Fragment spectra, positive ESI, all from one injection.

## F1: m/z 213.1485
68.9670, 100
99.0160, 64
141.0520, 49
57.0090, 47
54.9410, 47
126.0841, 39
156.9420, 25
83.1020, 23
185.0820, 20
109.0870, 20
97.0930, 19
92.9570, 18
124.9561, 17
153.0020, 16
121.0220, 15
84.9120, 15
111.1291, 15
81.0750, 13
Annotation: Best ion formula, uncertain: C12H21O3+. Some main peaks are unassigned, so the spectrum may be mixed. Observed at 59 s.

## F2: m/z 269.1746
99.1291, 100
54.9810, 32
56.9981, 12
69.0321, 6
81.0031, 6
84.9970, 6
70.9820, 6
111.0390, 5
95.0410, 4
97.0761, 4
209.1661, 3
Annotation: The ion is C15H25O4+. This scan alone may not settle the call. Some main peaks are unassigned, so the spectrum may be mixed. Observed at 59 s.

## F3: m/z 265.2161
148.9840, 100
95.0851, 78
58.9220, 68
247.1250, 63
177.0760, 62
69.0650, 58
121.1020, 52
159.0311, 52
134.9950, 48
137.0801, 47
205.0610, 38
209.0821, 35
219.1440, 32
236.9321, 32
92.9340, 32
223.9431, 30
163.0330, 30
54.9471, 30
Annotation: Best ion formula, uncertain: C17H29O2+. Some main peaks are unassigned, so the spectrum may be mixed. Observed at 59 s.

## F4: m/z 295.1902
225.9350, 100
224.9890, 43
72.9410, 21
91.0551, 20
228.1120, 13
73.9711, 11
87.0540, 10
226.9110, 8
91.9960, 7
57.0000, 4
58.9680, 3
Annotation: Reads as siloxane background ion. This scan alone may not settle the call. Confidence 0.93. Observed at 60 s.

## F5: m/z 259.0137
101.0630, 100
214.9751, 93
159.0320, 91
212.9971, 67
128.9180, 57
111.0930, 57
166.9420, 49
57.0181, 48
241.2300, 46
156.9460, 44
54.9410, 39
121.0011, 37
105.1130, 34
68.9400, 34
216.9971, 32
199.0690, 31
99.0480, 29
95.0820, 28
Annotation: Formula: undetermined. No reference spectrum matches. Observed at 60 s.

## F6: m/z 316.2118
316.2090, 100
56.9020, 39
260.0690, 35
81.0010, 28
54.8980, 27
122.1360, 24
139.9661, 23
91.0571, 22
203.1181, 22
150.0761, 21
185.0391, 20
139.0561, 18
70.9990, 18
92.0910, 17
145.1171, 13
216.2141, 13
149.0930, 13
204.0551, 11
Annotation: Formula: undetermined. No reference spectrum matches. Observed at 60 s.

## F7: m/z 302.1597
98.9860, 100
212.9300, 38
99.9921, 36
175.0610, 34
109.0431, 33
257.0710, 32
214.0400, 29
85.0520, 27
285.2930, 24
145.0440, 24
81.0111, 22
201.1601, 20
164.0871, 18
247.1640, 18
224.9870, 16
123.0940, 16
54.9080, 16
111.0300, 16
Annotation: Best ion formula, uncertain: C14H24NO6+. This scan alone may not settle the call. Some main peaks are unassigned, so the spectrum may be mixed. Observed at 60 s.

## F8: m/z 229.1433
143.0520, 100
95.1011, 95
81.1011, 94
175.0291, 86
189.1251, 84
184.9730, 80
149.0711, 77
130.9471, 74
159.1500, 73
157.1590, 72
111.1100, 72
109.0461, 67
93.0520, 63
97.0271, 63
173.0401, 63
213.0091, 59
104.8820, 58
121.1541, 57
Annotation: Best ion formula, uncertain: C12H21O4+. Another ion of the same compound would help confirm this. Some main peaks are unassigned, so the spectrum may be mixed. Observed at 60 s.

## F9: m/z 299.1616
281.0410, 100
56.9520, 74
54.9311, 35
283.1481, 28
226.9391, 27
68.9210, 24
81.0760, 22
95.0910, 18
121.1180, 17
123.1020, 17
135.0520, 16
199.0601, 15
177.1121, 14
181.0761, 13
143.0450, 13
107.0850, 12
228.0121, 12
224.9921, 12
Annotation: Formula: undetermined. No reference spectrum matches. Observed at 60 s.

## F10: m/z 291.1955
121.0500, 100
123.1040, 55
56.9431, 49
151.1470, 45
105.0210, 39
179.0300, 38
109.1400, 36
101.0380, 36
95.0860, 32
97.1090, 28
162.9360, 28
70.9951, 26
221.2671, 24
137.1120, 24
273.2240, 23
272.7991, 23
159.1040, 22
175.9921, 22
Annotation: Best ion formula, uncertain: C18H27O3+. Observed at 60 s.

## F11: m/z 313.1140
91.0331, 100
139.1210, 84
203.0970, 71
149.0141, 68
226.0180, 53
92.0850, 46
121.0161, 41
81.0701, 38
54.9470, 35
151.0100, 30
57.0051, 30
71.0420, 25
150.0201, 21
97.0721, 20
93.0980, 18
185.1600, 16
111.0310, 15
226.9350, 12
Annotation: Formula: undetermined. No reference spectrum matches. Observed at 61 s.

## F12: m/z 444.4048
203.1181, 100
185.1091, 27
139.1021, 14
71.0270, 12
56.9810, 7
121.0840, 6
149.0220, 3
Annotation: Best ion formula, uncertain: C26H54NO4+. Some main peaks are unassigned, so the spectrum may be mixed. Observed at 61 s.

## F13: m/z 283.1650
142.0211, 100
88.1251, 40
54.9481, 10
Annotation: Best ion formula, uncertain: C14H23N2O4+. This scan alone may not settle the call. Some main peaks are unassigned, so the spectrum may be mixed. Observed at 61 s.

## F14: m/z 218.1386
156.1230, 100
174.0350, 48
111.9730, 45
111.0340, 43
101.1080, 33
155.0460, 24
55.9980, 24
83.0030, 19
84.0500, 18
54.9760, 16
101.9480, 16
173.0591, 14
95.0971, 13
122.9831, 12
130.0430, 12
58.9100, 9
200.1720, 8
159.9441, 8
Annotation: Best ion formula, uncertain: C10H20NO4+. Some main peaks are unassigned, so the spectrum may be mixed. Observed at 61 s.

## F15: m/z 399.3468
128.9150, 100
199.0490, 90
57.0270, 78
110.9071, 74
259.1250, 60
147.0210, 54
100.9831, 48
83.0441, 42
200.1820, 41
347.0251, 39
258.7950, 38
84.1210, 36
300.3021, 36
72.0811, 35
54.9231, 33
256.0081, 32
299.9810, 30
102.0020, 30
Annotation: Best ion formula, uncertain: C24H47O4+. Some main peaks are unassigned, so the spectrum may be mixed. Observed at 61 s.

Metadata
Species: Homo sapiens
MS platform: Orbitrap Eclipse
Method: MS/MS in quadrupole linear ion trap
Material: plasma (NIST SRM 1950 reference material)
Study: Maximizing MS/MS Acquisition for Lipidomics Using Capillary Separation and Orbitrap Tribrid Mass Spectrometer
Keywords: lipidomics, nanoLC, tribrid instrument
